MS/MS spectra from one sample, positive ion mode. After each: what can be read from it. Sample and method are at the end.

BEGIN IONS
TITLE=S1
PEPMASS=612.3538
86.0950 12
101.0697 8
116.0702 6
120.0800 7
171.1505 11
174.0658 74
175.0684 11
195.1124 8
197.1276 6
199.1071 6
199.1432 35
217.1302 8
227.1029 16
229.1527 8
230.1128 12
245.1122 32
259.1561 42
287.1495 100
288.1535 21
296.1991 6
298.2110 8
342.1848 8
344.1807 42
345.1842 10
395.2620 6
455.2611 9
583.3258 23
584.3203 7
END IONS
Fragments with one fitting formula: 171.1505 C9H19N2O+, 116.0702 C5H10NO2+, 101.0697 C4H9N2O+, 86.0950 C5H12N+. RT = 2.9 min

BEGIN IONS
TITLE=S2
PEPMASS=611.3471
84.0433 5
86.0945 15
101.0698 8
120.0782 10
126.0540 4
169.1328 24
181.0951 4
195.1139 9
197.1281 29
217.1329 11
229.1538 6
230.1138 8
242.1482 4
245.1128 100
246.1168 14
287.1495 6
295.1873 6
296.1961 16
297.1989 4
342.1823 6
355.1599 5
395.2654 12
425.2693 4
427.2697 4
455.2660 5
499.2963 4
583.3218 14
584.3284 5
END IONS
Fragments with one fitting formula: 101.0698 C4H9N2O+, 86.0945 C5H12N+. RT = 2.8 min

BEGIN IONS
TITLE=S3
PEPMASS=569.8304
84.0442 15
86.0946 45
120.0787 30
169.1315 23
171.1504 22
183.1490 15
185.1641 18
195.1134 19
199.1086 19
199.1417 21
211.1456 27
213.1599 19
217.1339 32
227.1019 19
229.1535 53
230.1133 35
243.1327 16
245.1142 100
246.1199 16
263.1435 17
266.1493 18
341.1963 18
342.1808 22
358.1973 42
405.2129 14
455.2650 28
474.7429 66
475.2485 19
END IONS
Fragments with one fitting formula: 171.1504 C9H19N2O+, 86.0946 C5H12N+. RT = 2.9 min

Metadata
Organism listed for the study: Escherichia coli
Instrument: maXis 4G
Study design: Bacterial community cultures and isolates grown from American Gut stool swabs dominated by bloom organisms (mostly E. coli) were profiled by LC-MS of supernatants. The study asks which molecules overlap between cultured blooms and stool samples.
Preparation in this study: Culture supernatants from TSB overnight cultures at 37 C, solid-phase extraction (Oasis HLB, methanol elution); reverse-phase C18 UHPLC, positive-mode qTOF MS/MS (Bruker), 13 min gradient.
Medium: tryptic soy broth
Material: culture supernatant
Extract: solid-phase extraction, methanol eluate
Project: AMG Bloom Attack
Accession: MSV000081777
